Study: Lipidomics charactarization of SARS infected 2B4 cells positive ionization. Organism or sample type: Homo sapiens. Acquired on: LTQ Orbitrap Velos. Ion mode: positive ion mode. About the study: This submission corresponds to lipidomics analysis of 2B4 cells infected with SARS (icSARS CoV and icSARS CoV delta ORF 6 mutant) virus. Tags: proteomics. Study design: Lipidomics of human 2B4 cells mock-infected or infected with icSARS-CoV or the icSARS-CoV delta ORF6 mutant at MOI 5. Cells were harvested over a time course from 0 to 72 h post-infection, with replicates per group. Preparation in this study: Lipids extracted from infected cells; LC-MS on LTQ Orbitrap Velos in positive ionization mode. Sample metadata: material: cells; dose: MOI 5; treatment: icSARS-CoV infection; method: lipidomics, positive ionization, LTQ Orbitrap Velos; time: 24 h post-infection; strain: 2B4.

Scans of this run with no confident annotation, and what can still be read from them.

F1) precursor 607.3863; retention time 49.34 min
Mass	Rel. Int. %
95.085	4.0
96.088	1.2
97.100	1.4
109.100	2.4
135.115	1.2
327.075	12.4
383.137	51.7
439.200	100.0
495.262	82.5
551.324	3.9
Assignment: Ion C38H56O4P+, likely [M+H]+ of C38H55O4P; structure open. (p = 0.86).
Ranked candidates for C38H55O4P [M+H]+: CC(C)(C)c1ccc(OP(=O)(Oc2ccc(C(C)(C)C)cc2C(C)(C)C)Oc2ccc(C(C)(C)C)cc2C(C)(C)C)cc1 (in silico) (16%); (2-tert-butylphenyl) bis(2,4-ditert-butylphenyl) phosphate, CC(C)(C)c1ccc(OP(=O)(Oc2ccccc2C(C)(C)C)Oc2ccc(C(C)(C)C)cc2C(C)(C)C)c(C(C)(C)C)c1 (4%); something else (80%)

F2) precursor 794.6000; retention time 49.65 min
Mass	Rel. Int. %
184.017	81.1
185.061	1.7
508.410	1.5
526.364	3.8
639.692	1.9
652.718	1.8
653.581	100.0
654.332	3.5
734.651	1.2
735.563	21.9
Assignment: Tentative composition C46H85NO7P+. This scan alone may not settle the call. (p = 0.80)

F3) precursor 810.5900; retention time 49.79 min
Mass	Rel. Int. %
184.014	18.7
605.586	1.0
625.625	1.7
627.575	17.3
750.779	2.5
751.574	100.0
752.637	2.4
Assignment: Tentative composition C46H85NO8P+. This scan alone may not settle the call. Much of the strong signal is not assigned to this ion.

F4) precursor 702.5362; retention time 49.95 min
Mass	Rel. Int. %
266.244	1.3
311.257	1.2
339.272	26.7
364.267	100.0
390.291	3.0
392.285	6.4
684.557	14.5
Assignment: Tentative composition C39H77NO7P+. This scan alone may not settle the call.

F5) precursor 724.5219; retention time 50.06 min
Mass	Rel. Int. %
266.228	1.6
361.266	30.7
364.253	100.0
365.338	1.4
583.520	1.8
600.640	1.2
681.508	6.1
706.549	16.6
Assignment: The ion is C41H75NO7P+.

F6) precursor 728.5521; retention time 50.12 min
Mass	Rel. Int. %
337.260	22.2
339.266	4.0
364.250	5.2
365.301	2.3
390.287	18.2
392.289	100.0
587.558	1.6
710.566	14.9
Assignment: Tentative composition C41H79NO7P+. Likely class: Glycerophospholipids. (p = 0.85)

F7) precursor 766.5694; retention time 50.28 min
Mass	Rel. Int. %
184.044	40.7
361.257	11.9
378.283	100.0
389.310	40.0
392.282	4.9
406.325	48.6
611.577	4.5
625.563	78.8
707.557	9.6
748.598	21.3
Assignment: Tentative composition C44H81NO7P+. This scan alone may not settle the call.

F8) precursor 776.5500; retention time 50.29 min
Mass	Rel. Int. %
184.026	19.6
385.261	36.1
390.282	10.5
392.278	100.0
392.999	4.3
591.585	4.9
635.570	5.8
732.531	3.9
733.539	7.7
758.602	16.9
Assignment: Tentative composition C45H79NO7P+. This scan alone may not settle the call. (p = 0.71)

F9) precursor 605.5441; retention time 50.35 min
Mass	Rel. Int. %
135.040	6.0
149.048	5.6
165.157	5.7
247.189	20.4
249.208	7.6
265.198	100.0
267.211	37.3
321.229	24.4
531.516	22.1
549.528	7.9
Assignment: Tentative composition C39H73O4+. This scan alone may not settle the call.

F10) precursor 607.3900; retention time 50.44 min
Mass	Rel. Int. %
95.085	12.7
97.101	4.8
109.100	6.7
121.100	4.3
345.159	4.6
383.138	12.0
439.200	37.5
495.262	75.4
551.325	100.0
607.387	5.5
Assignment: Ion C38H56O4P+, likely [M+H]+ of C38H55O4P; structure open. (p = 0.79).
Ranked candidates for C38H55O4P [M+H]+: CC(C)(C)c1ccc(OP(=O)(Oc2ccc(C(C)(C)C)cc2C(C)(C)C)Oc2ccc(C(C)(C)C)cc2C(C)(C)C)cc1 (in silico) (15%); (2-tert-butylphenyl) bis(2,4-ditert-butylphenyl) phosphate, CC(C)(C)c1ccc(OP(=O)(Oc2ccccc2C(C)(C)C)Oc2ccc(C(C)(C)C)cc2C(C)(C)C)c(C(C)(C)C)c1 (6%); something else (79%)

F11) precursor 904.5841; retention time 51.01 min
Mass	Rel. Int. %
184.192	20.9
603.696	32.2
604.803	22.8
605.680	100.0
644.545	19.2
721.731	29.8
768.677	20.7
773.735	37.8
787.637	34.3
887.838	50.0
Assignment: Tentative composition C47H87NO13P+. Much of the strong signal is not assigned to this ion.

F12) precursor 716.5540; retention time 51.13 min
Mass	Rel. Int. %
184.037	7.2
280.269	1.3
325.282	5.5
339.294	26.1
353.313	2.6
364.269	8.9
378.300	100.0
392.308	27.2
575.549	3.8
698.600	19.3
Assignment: The ion is C40H79NO7P+. This scan alone may not settle the call.

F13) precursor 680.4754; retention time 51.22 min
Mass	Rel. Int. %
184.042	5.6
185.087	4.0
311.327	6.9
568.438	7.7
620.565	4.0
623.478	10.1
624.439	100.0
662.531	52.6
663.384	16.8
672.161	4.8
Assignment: Tentative composition C42H67NO4P+. Another ion of the same compound would help confirm this.

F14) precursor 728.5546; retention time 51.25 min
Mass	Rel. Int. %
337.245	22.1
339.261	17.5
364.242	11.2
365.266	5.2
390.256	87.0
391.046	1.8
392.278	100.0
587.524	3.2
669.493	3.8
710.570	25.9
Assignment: Tentative composition C41H79NO7P+. This scan alone may not settle the call.

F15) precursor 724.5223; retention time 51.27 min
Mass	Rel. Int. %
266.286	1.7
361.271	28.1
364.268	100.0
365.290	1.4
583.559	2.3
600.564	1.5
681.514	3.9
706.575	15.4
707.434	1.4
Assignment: Tentative composition C41H75NO7P+.

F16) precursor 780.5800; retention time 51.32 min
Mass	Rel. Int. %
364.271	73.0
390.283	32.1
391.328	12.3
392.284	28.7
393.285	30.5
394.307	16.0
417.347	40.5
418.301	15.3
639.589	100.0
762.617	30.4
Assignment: Tentative composition C45H83NO7P+. This scan alone may not settle the call. (p = 0.72)

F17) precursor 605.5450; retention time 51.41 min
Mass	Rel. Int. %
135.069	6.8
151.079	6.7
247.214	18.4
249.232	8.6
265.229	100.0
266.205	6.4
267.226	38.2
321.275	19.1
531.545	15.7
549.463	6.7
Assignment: The ion is C39H73O4+. This scan alone may not settle the call.

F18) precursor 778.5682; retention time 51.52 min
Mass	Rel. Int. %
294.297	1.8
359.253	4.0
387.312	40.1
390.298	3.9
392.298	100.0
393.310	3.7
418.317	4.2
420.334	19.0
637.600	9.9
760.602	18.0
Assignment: Tentative composition C45H81NO7P+.

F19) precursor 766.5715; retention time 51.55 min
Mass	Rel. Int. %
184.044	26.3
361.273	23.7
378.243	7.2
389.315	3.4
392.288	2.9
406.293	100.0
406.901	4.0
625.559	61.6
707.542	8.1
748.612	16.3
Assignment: Tentative composition C44H81NO7P+. This scan alone may not settle the call. (p = 0.73)

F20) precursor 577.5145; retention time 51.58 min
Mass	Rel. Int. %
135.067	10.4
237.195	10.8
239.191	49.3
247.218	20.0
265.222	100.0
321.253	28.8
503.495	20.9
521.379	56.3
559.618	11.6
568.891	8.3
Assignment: The ion is C37H69O4+. This scan alone may not settle the call.

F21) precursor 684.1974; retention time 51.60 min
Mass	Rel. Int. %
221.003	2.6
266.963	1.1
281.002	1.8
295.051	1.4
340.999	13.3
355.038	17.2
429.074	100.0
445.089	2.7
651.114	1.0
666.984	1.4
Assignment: Likely siloxane background ion. This scan alone may not settle the call. (p = 0.93)

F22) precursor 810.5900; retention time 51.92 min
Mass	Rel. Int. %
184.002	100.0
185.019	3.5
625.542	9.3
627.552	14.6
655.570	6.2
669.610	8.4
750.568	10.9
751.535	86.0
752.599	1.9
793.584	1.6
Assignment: Tentative composition C46H85NO8P+. This scan alone may not settle the call.

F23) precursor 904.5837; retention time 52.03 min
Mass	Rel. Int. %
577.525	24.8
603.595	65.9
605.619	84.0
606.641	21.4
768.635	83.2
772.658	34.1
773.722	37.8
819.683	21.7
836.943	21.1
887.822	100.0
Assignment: Tentative composition C47H87NO13P+.

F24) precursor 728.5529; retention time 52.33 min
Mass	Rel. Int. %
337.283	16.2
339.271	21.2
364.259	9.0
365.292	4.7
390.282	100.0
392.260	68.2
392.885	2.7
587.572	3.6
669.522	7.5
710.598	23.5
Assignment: Tentative composition C41H79NO7P+. This scan alone may not settle the call.

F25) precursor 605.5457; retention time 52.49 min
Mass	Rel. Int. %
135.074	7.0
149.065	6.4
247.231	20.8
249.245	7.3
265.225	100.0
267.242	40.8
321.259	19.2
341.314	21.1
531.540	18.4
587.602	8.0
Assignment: Tentative composition C39H73O4+. This scan alone may not settle the call.

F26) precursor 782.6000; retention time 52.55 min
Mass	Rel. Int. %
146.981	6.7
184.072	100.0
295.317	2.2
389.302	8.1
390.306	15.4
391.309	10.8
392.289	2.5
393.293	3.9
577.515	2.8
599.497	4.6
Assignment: Tentative composition C45H85NO7P+. The call may need more than this one scan. (p = 0.53)

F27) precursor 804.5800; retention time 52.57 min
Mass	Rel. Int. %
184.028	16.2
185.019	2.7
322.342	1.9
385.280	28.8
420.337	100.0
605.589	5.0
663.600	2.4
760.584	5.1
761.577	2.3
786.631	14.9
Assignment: Tentative composition C47H83NO7P+. This scan alone may not settle the call. (p = 0.54)

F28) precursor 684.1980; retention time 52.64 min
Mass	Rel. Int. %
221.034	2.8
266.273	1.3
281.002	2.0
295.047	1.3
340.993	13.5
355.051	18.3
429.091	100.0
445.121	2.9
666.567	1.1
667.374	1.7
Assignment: Likely siloxane background ion. This scan alone may not settle the call. (p = 0.93)

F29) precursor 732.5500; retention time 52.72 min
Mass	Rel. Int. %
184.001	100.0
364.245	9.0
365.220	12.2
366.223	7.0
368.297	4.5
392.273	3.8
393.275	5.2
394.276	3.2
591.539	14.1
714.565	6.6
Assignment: Tentative composition C40H79NO8P+. This scan alone may not settle the call.

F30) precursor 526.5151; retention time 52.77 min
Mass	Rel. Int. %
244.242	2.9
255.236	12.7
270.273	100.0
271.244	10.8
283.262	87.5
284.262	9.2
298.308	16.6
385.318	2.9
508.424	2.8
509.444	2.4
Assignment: The ion is C33H68NO3+. This scan alone may not settle the call.

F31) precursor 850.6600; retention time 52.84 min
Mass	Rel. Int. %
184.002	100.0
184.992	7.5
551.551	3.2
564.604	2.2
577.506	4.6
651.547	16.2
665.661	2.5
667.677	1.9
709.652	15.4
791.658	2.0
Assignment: A weak lead: PC 42:3, C50H94NO8P, [M+H-H2O]+. This scan alone may not settle the call. (p = 0.67)

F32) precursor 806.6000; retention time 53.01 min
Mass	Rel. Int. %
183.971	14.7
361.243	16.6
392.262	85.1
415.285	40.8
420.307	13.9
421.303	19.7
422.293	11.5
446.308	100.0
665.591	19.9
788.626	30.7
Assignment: Tentative composition C47H85NO7P+. This scan alone may not settle the call.

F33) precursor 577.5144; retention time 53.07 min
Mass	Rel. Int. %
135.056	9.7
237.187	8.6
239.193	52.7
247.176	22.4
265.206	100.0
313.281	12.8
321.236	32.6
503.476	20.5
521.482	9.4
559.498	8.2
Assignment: Tentative composition C37H69O4+. This scan alone may not settle the call.

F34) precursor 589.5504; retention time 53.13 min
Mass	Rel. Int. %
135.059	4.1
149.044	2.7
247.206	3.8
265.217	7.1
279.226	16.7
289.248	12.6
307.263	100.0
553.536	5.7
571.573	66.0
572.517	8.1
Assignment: The ion is C39H73O3+. This scan alone may not settle the call.
